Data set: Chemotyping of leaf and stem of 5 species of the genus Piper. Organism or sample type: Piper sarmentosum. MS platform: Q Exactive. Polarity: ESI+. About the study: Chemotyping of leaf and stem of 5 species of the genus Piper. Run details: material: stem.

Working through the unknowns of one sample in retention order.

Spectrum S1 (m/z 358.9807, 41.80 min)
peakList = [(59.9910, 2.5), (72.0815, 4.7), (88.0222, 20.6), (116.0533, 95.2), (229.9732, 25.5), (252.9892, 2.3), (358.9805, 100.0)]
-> Reads as aluminium adduct ion (AlC15H8O7S+).

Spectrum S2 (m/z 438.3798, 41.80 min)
peakList = [(71.0863, 2.3), (89.0604, 58.3), (133.0862, 47.7), (151.0968, 4.3, "C6H15O4+"), (177.1125, 8.1), (195.1225, 3.8), (239.1492, 100.0, "C10H23O6+"), (421.3531, 11.2, "C23H49O6+ (loss of NH3)"), (438.3801, 2.3, "C23H52NO6+ (precursor)")]
-> Likely formula C23H48O6 ([M+NH4]+, ion C23H52NO6+). Class: Organooxygen compounds.
Candidates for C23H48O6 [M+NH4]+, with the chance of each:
  2-[2-[2-[2-(2-tridecoxyethoxy)ethoxy]ethoxy]ethoxy]ethanol, CCCCCCCCCCCCCOCCOCCOCCOCCOCCO 0.20
  CCCCCCCCCCCC(C)OCCOCCOCCOCCOCCO (in silico) 0.11
  none of these 0.69

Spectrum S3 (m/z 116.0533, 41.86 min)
peakList = [(57.0707, 7.5, "C4H9+ (loss of CHNS)"), (58.0659, 13.1, "C3H8N+ (loss of C2H2S)"), (59.9911, 57.1, "CH2NS+ (loss of C4H8)"), (60.0452, 100.0), (70.0658, 3.1), (72.0815, 5.7, "C4H10N+ (loss of CS)"), (75.1005, 2.3), (88.0222, 98.2, "C3H6NS+ (loss of C2H4)"), (98.0968, 2.7), (116.0533, 9.3, "C5H10NS+ (precursor)")]
-> Ion formula C5H10NS+; adduct and structure open. Possibly formed in the source.

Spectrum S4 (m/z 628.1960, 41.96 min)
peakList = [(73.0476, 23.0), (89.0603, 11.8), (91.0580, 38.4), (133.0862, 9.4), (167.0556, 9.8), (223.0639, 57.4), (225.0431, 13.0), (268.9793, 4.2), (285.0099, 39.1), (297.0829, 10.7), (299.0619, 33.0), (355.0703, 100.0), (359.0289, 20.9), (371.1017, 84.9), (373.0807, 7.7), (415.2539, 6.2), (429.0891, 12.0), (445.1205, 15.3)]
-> Likely siloxane background ion.

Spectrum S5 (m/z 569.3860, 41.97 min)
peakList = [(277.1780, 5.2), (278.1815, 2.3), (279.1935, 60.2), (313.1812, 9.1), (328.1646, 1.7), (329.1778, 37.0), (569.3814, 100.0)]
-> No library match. Formula candidates: C30H58NaO6S+ (score 0.12, explains 88%).

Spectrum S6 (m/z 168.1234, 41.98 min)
peakList = [(89.0604, 100.0, "C4H9O2+ (loss of C2H9NO2)"), (107.0708, 4.8, "C4H11O3+ (loss of C2H7NO)"), (133.0863, 10.8, "C6H13O3+ (loss of H2O + NH3)"), (151.0968, 60.8, "C6H15O4+ (loss of NH3)")]
-> [M+NH4]+ of C6H14O4, probably Triethylene glycol, OCCOCCOCCO.
Candidates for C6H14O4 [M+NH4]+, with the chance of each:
  Triethylene glycol, OCCOCCOCCO 0.81
  none of these 0.19

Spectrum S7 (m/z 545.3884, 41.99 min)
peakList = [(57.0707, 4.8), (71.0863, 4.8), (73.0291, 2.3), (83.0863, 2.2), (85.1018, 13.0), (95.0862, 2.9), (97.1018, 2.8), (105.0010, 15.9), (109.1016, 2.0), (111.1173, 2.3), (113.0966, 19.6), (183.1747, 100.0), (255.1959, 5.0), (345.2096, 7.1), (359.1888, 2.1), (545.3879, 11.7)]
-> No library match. Formula candidates: C30H57O6S+ (score 0.68, explains 75%). The first would be C30H56O6S as [M+H]+. Under C30H57O6S+: assigned ions: 345.2096 C18H33O4S+, 255.1959 C15H27O3+, 183.1747 C12H23O+, 113.0966 C7H13O+, 105.0010 C3H5O2S+, 85.1018 C6H13+, 71.0863 C5H11+, 57.0707 C4H9+.

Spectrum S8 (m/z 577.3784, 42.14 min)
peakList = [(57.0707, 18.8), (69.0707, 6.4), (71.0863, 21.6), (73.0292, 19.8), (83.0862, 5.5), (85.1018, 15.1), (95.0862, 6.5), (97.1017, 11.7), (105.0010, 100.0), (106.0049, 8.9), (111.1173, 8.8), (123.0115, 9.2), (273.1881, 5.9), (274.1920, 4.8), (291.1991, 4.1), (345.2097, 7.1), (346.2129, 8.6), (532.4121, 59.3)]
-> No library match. No formula scored well. Fragments with one fitting formula: 111.1173 C8H15+, 97.1017 C7H13+, 95.0862 C7H11+.

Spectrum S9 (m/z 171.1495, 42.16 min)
peakList = [(72.0451, 26.2, "C3H6NO+ (loss of C6H13N)"), (72.0816, 1.9), (83.0862, 6.9, "C6H11+ (loss of C3H8N2O)"), (89.0716, 56.1, "C3H9N2O+ (loss of C6H10)"), (130.1594, 11.2), (171.1494, 100.0, "C9H19N2O+ (precursor)")]
-> Tentatively 3-Cyclohexyl-1,1-dimethylurea, CN(C)C(=O)NC1CCCCC1 (C9H18N2O, [M+H]+).
Candidates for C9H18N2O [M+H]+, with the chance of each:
  3-Cyclohexyl-1,1-dimethylurea, CN(C)C(=O)NC1CCCCC1 0.53
  none of these 0.47

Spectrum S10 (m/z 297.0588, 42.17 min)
peakList = [(59.9910, 2.6), (72.0815, 2.7), (88.0222, 19.2, "C3H6NS+"), (100.0763, 4.9, "C5H10NO+"), (116.0533, 100.0, "C5H10NS+"), (148.0251, 23.6)]
-> Ion formula probably C9H17N2O5S2+. This scan alone may not settle the call.

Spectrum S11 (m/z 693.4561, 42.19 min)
peakList = [(57.0707, 0.7, "C4H9+"), (59.0500, 0.9, "C3H7O+"), (81.0706, 0.8, "C6H9+"), (83.0861, 0.9, "C6H11+"), (95.0861, 1.0, "C7H11+"), (97.1019, 2.6, "C7H13+"), (115.0760, 1.0, "C6H11O2+"), (125.0964, 4.0, "C8H13O+"), (171.1017, 1.4, "C9H15O3+"), (189.1125, 2.9, "C9H17O4+"), (193.0834, 0.9, "C9H14NaO3+"), (211.0944, 14.5, "C9H16NaO4+"), (227.1280, 6.4, "C12H19O4+"), (249.1095, 1.5, "C12H18NaO4+"), (437.2150, 8.6, "C21H34NaO8+"), (483.3678, 1.4), (505.3506, 14.9, "C28H50NaO6+"), (693.4557, 100.0, "C37H66NaO10+ (precursor)")]
-> Ion formula probably C37H66NaO10+.

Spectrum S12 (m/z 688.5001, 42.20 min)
peakList = [(71.0863, 4.7, "C5H11+"), (81.0705, 3.9), (83.0863, 5.3, "C6H11+"), (89.0604, 16.9), (97.1018, 18.4, "C7H13+"), (107.0862, 4.8, "C8H11+"), (125.0965, 39.1, "C8H13O+"), (133.0862, 9.4), (153.0910, 4.8, "C9H13O2+"), (171.1020, 14.7, "C9H15O3+"), (189.1124, 44.8, "C9H17O4+"), (227.1281, 100.0, "C12H19O4+"), (245.1382, 8.0, "C12H21O5+"), (397.2229, 64.8), (415.2333, 56.6, "C21H35O8+"), (483.3687, 59.1, "C28H51O6+"), (503.3049, 5.6), (653.4641, 35.8, "C37H65O9+ (loss of H2O + NH3)")]
-> Ion formula probably C37H70NO10+.

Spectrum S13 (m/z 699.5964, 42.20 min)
peakList = [(57.0707, 25.1, "C4H9+"), (69.0706, 7.4, "C5H9+"), (71.0863, 33.8, "C5H11+"), (73.0292, 13.6, "C3H5O2+"), (77.0063, 5.5, "C2H5OS+"), (83.0862, 11.4, "C6H11+"), (85.1018, 28.5, "C6H13+"), (89.0061, 5.4, "C3H5OS+"), (97.1018, 17.3, "C7H13+"), (105.0010, 100.0, "C3H5O2S+"), (107.0167, 5.3, "C3H7O2S+"), (111.1173, 11.4, "C8H15+"), (123.0114, 9.7, "C3H7O3S+"), (125.1330, 4.6, "C9H17+"), (357.2827, 6.1, "C21H41O2S+"), (375.2928, 4.1, "C21H43O3S+"), (429.3038, 14.7, "C24H45O4S+"), (699.5968, 19.5, "C42H83O5S+ (precursor)")]
-> Likely formula C42H82O5S ([M+H]+, ion C42H83O5S+). Class: Carboxylic acids and derivatives.
Candidates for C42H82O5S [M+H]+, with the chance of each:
  octadecyl 3-(3-octadecoxy-3-oxopropyl)sulfinylpropanoate, CCCCCCCCCCCCCCCCCCOC(=O)CCS(=O)CCC(=O)OCCCCCCCCCCCCCCCCCC 0.30
  CC(C)CCCCCCCCCCCCCCCOC(=O)CC[S+]([O-])CCC(=O)OCCCCCCCCCCCCCCCC(C)C (in silico) 0.03
  none of these 0.67

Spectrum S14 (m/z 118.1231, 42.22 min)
peakList = [(58.0659, 1.5, "C3H8N+ (loss of C3H8O)"), (59.0737, 1.8), (61.9868, 0.7), (72.0815, 10.6, "C4H10N+ (loss of C2H6O)"), (74.0972, 4.0, "C4H12N+ (loss of C2H4O)"), (90.0180, 0.9), (90.0920, 0.7), (100.1126, 32.0, "C6H14N+ (loss of H2O)"), (118.1230, 100.0, "C6H16NO+ (precursor)")]
-> [M+H]+ of C6H15NO, probably N,N-Diethylethanolamine, CCN(CC)CCO.
Candidates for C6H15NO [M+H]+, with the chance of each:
  N,N-Diethylethanolamine, CCN(CC)CCO 0.89
  none of these 0.11

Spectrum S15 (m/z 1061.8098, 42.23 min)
peakList = [(77.0063, 4.3, "C2H5OS+"), (83.0862, 4.4, "C6H11+"), (85.1018, 14.5, "C6H13+"), (97.1018, 12.0, "C7H13+"), (99.1174, 2.1), (105.0010, 100.0, "C3H5O2S+"), (111.1173, 10.6, "C8H15+"), (123.0114, 9.9, "C3H7O3S+"), (273.1885, 12.1, "C15H29O2S+"), (291.1989, 9.0, "C15H31O3S+"), (345.2096, 19.0, "C18H33O4S+"), (531.4085, 86.4)]
-> Ion formula probably C60H117O10S2+.
